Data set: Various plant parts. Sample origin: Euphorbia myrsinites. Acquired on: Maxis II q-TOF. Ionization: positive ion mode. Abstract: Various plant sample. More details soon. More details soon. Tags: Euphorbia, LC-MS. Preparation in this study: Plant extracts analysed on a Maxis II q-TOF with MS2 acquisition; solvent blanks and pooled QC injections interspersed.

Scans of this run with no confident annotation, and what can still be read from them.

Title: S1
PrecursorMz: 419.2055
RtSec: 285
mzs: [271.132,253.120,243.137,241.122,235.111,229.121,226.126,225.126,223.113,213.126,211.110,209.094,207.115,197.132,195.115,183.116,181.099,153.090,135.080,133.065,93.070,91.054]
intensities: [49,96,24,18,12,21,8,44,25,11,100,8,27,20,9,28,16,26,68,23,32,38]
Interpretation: Small ions: 135.080 C9H11O+, 93.070 C7H9+, 91.054 C7H7+. Formula candidates: C23H31O7+ (89% of fragment height). Top candidate: [M+H]+ of C23H30O7. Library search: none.

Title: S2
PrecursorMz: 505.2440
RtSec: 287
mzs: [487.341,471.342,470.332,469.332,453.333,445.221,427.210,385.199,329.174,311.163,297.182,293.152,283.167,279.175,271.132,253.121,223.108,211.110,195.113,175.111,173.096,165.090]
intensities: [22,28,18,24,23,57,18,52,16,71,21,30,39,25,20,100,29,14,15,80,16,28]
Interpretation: Neutral losses: C2H4O2 to 445.221. Formula candidates: C28H33N4O5+ (79% of fragment height). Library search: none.

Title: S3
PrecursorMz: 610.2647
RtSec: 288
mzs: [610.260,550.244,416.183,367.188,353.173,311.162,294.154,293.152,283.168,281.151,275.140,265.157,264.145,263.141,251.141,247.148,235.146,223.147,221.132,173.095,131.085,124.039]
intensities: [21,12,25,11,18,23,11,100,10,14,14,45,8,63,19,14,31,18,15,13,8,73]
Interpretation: Neutral losses: C2H4O2 to 550.244. Small ions: 131.085 C10H11+. Formula candidates: C33H40NO10+ (93% of fragment height). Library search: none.

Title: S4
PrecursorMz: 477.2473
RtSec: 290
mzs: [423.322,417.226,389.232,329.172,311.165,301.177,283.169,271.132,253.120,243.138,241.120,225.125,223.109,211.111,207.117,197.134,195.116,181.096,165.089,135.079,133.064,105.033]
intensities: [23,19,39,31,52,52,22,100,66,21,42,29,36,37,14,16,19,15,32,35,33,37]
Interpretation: Neutral losses: C2H4O2 to 417.226. Ion C26H37O8+, likely [M+H]+ of C26H36O8; structure open. A better scan would help confirm this. Confidence 0.79.

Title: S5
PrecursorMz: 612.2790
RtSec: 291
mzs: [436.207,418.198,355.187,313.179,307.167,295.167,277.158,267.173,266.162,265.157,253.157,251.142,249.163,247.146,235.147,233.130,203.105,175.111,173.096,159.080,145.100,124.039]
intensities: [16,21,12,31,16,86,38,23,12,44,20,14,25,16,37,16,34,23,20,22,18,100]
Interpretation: Assigned ions: 295.167 C20H23O2+, 265.157 C19H21O+, 124.039 C6H6NO2+. Ion C33H42NO10+, likely [M+H]+ of C33H41NO10; structure open. Likely class: Carboxylic acids and derivatives. Confidence 0.79.

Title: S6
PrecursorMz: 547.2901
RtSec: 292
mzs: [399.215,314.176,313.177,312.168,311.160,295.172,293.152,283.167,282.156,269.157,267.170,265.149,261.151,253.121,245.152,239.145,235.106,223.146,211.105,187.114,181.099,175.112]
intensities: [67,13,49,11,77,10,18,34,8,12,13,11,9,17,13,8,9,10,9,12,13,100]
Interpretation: Tentative composition C30H43O9+. Another ion of the same compound would help confirm this. Confidence 0.74.

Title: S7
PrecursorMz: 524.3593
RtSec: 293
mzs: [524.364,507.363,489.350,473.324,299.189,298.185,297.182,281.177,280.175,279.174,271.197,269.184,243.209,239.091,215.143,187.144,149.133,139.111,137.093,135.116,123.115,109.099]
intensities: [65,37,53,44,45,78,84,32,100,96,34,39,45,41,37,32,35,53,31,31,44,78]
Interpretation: Small ions: 135.116 C10H15+, 123.115 C9H15+. Formula: undetermined. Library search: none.

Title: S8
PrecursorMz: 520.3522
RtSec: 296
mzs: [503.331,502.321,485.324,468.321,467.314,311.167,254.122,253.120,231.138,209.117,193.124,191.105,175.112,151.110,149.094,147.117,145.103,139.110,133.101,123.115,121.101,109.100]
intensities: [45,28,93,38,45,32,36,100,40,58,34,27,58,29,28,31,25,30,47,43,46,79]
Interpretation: Small ions: 147.117 C11H15+, 109.100 C8H13+. Formula: undetermined. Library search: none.

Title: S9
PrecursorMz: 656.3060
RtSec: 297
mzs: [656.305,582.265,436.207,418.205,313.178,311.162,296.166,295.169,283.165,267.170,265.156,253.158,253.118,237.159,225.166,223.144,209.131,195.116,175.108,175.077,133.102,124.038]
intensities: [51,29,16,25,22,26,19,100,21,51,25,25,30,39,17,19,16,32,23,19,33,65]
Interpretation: Formula: undetermined. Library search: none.

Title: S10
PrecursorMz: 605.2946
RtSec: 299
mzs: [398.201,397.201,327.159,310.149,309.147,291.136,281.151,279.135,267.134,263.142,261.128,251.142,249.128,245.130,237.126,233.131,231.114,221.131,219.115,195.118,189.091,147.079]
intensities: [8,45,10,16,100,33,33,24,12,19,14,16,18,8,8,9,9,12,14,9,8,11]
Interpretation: Peaks explained: 397.201 C24H29O5+, 309.147 C20H21O3+, 291.136 C20H19O2+. Ion C32H45O11+, likely [M+H]+ of C32H44O11; structure open. Confidence 0.82.

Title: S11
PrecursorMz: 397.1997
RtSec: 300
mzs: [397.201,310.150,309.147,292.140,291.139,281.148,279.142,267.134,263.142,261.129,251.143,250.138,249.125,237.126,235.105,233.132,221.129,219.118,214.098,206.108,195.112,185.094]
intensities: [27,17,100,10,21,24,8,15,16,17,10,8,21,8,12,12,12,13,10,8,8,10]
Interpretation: Fragment formulas: 309.147 C20H21O3+, 249.125 C18H17O+. Tentative composition C24H29O5+. Confidence 0.86.

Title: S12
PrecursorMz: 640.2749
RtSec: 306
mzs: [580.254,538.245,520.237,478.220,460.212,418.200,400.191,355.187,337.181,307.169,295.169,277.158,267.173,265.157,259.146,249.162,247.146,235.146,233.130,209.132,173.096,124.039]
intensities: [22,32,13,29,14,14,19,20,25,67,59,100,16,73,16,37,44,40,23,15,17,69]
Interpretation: Neutral losses: C2H4O2 to 580.254, C6H10O5 to 478.220, C6H12O6 to 460.212. Tentative composition C34H42NO11+. Confidence 0.82.

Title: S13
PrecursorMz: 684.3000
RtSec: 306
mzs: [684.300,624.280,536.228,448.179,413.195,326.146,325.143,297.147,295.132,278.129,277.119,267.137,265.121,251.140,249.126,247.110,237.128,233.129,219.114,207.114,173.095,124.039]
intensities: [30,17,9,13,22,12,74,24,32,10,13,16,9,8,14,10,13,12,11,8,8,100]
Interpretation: Neutral losses: C2H4O2 to 624.280. Small ions: 124.039 C6H6NO2+. Formula: undetermined. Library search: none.

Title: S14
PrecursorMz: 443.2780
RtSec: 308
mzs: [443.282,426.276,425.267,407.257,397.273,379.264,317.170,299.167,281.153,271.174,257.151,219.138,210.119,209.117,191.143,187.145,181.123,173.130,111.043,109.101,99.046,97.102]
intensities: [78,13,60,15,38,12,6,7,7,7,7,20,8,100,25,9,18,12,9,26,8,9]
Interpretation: Neutral losses: H2O to 425.267, 2 H2O to 407.257, CH2O2 to 397.273. Small ions: 109.101 C8H13+, 97.102 C7H13+. Formula: undetermined. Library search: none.

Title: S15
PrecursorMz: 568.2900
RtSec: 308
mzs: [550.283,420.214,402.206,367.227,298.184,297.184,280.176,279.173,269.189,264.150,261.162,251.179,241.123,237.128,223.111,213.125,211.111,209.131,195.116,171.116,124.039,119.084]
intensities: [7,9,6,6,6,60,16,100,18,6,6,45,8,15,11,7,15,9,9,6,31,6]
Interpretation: Peaks explained: 297.184 C20H25O2+, 279.173 C20H23O+, 251.179 C19H23+, 124.039 C6H6NO2+. Ion C32H42NO8+, likely [M+H]+ of C32H41NO8; structure open. Confidence 0.84.

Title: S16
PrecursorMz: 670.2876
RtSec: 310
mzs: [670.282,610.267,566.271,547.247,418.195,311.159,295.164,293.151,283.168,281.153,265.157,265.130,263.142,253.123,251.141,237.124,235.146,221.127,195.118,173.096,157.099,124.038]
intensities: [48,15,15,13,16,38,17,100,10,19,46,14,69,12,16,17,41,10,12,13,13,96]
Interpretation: Neutral losses: C2H4O2 to 610.267. Formula: undetermined. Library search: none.

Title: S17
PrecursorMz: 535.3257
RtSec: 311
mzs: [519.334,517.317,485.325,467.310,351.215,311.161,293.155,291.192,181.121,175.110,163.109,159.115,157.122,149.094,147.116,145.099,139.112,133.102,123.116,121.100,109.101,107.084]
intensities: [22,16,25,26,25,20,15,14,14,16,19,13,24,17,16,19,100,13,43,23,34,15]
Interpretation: Tentative composition C30H47O8+. Another ion of the same compound would help confirm this. Confidence 0.88.

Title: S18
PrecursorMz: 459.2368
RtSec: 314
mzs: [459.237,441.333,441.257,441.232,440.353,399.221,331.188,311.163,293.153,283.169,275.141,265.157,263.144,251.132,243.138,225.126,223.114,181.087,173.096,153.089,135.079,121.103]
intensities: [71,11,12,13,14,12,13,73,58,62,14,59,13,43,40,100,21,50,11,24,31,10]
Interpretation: Tentative composition C26H35O7+. Confidence 0.86.

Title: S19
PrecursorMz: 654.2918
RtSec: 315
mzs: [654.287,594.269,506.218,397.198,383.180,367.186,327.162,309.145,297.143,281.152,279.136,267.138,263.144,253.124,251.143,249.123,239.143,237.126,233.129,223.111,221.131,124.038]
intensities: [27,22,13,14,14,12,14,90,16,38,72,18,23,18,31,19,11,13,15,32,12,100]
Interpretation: Neutral losses: C2H4O2 to 594.269. Ion C35H44NO11+, likely [M+H]+ of C35H43NO11; structure open. Likely class: Carboxylic acids and derivatives. Confidence 0.71.

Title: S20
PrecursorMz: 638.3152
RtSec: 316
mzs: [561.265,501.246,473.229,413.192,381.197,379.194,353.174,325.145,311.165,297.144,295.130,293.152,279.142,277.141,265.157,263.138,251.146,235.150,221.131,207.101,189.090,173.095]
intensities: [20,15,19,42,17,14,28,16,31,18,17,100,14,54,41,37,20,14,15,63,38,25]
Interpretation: Tentative composition C32H48NO12+. Confidence 0.81.

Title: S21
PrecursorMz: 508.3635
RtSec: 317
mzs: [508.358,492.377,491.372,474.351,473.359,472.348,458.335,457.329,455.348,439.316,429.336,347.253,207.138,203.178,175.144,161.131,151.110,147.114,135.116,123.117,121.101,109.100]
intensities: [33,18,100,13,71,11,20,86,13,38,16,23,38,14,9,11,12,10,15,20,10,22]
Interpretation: Small ions: 135.116 C10H15+, 123.117 C9H15+, 109.100 C8H13+. Formula: undetermined. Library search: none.

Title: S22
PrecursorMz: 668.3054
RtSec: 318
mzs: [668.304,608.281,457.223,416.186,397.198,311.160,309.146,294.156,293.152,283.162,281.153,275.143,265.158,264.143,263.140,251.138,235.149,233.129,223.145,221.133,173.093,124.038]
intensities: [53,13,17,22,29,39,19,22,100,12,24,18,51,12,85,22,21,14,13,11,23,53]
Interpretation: Neutral losses: C2H4O2 to 608.281. Formula: undetermined. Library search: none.
